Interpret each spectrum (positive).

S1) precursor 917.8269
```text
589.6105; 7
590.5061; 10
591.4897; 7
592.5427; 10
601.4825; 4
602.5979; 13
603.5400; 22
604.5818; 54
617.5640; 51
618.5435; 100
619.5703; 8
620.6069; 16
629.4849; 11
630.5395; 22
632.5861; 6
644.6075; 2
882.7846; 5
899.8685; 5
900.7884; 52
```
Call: Tentative composition C57H109N2O6+. Another ion of the same compound would help confirm this. It comes off at 1694 s.

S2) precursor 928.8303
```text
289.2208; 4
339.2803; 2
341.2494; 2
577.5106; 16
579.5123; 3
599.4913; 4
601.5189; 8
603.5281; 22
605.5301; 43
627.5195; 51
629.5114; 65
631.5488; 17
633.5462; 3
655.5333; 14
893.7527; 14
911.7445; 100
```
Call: Ion formula C59H110NO6+; adduct and structure open. This scan alone may not settle the call. Some main peaks are unassigned, so the spectrum may be mixed. It comes off at 1697 s.

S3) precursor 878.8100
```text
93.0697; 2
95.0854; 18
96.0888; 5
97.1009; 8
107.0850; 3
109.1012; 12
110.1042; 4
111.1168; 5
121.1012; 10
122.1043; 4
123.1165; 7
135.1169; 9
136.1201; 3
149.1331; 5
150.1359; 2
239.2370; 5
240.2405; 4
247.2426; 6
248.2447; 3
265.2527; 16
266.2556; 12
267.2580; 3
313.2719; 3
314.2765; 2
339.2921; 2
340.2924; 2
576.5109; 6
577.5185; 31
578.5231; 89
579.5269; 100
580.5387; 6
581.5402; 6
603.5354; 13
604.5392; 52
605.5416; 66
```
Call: Small ions: 135.1169 C10H15+, 123.1165 C9H15+, 121.1012 C9H13+, 111.1168 C8H15+, 109.1012 C8H13+, 97.1009 C7H13+, 95.0854 C7H11+. It comes off at 1689 s.

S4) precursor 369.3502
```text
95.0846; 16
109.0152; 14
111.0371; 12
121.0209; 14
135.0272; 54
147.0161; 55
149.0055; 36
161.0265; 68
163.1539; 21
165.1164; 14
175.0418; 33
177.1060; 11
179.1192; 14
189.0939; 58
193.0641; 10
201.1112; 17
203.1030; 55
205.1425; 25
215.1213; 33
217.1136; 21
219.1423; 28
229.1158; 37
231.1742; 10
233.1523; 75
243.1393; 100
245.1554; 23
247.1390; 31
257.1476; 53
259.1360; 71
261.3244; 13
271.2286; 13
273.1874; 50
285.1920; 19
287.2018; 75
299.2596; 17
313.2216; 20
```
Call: Ion formula C27H45+; adduct and structure open. This scan alone may not settle the call. Some main peaks are unassigned, so the spectrum may be mixed. It comes off at 1690 s.

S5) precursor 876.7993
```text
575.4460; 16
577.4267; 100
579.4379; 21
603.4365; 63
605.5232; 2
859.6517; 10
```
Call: Tentative composition C55H106NO6+. This scan alone may not settle the call. Some main peaks are unassigned, so the spectrum may be mixed. It comes off at 1696 s.

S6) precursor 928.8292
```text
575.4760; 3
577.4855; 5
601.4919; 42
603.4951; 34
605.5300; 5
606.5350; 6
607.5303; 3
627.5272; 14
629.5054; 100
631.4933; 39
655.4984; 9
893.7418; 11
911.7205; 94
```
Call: Ion formula C59H110NO6+; adduct and structure open. This scan alone may not settle the call. It comes off at 1688 s.

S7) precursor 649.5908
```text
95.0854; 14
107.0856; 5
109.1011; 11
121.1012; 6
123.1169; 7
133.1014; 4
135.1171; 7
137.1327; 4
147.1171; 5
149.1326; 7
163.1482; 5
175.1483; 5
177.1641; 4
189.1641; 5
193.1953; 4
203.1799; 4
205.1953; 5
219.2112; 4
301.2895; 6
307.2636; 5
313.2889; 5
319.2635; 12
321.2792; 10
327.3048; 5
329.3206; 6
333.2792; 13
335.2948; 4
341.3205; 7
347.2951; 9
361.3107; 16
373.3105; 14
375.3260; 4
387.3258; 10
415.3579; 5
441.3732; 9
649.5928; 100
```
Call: Tentative composition C45H77O2+. Confidence 0.77. It comes off at 1703 s.
Peak assignments: 649.5928 = precursor | 441.3732 = C30H49O2+ | 415.3579 = C28H47O2+ | 387.3258 = C26H43O2+ | 375.3260 = C25H43O2+ | 373.3105 = C25H41O2+ | 361.3107 = C24H41O2+ | 347.2951 = C23H39O2+ | 341.3205 = C25H41+ | 335.2948 = C22H39O2+ | 333.2792 = C22H37O2+ | 329.3206 = C24H41+ | 327.3048 = C24H39+ | 321.2792 = C21H37O2+ | 319.2635 = C21H35O2+ | 313.2889 = C23H37+ | 307.2636 = C20H35O2+ | 301.2895 = C22H37+ | 219.2112 = C16H27+ | 205.1953 = C15H25+ | 203.1799 = C15H23+ | 193.1953 = C14H25+ | 189.1641 = C14H21+ | 177.1641 = C13H21+ | 175.1483 = C13H19+ | 163.1482 = C12H19+ | 149.1326 = C11H17+ | 147.1171 = C11H15+ | 137.1327 = C10H17+ | 135.1171 = C10H15+ | 133.1014 = C10H13+ | 123.1169 = C9H15+ | 121.1012 = C9H13+ | 109.1011 = C8H13+ | 107.0856 = C8H11+ | 95.0854 = C7H11+

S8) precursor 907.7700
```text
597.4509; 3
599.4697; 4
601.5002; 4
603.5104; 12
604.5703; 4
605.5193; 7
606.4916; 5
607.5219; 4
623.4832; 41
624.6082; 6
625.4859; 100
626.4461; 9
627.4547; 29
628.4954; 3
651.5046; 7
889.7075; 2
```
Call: Ion formula C57H104NaO6+; adduct and structure open. This scan alone may not settle the call. It comes off at 1688 s.

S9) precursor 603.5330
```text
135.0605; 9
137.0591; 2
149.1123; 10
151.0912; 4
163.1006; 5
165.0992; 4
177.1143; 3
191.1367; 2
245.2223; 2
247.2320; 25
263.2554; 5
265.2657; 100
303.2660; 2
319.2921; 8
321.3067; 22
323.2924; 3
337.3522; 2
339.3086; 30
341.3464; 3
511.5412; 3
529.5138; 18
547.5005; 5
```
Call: Tentative composition C39H71O4+. This scan alone may not settle the call. Some main peaks are unassigned, so the spectrum may be mixed. It comes off at 1686 s.

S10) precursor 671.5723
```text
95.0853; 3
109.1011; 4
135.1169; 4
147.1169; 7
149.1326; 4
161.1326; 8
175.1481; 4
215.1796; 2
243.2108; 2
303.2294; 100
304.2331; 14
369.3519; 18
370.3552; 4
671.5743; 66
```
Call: A weak lead: CE 18:2, C45H76O2, [M+Na]+. Confidence 0.57. It comes off at 1697 s.
Peak assignments: 671.5743 = precursor | 369.3519 = C27H45+ | 303.2294 = C18H32NaO2+ | 161.1326 = C12H17+ | 149.1326 = C11H17+ | 147.1169 = C11H15+ | 135.1169 = C10H15+

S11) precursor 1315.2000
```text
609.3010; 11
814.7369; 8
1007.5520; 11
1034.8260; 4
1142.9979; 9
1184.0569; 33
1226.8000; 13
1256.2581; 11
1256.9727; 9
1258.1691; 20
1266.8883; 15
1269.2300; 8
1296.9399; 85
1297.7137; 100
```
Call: Tentative composition C90H156NO4+. Another ion of the same compound would help confirm this. It comes off at 1700 s.

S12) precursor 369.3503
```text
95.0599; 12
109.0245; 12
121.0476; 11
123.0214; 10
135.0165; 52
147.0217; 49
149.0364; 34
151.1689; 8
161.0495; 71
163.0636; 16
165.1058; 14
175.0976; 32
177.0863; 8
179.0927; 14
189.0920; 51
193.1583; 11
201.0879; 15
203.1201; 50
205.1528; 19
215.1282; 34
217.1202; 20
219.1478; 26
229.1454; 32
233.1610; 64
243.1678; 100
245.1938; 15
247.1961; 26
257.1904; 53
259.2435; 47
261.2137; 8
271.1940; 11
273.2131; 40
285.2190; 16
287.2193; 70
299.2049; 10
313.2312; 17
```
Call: Ion formula C27H45+; adduct and structure open. This scan alone may not settle the call. Some main peaks are unassigned, so the spectrum may be mixed. It comes off at 1698 s.

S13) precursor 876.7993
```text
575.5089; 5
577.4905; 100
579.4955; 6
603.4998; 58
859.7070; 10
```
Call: Ion formula C55H106NO6+; adduct and structure open. This scan alone may not settle the call. Some main peaks are unassigned, so the spectrum may be mixed. It comes off at 1687 s.

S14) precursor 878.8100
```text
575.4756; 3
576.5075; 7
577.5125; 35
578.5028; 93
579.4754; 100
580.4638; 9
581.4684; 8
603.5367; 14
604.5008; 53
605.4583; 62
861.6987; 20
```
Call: Tentative composition C55H106NO6+. What was isolated is the M+2 isotope of that ion. It comes off at 1689 s.

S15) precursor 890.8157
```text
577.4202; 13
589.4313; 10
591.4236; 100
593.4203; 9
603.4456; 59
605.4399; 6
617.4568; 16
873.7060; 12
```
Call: Ion formula C56H108NO6+; adduct and structure open. This scan alone may not settle the call. Some main peaks are unassigned, so the spectrum may be mixed. It comes off at 1703 s.

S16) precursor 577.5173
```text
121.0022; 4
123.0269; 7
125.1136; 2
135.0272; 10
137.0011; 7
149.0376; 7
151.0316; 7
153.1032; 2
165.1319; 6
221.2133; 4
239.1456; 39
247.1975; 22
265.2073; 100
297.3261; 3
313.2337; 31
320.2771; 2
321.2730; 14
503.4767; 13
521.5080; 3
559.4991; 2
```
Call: Ion formula C37H69O4+; adduct and structure open. This scan alone may not settle the call. Some main peaks are unassigned, so the spectrum may be mixed. It comes off at 1692 s.

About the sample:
Sample origin: Homo sapiens
Mass spectrometer: LTQ Velos ETD
Sample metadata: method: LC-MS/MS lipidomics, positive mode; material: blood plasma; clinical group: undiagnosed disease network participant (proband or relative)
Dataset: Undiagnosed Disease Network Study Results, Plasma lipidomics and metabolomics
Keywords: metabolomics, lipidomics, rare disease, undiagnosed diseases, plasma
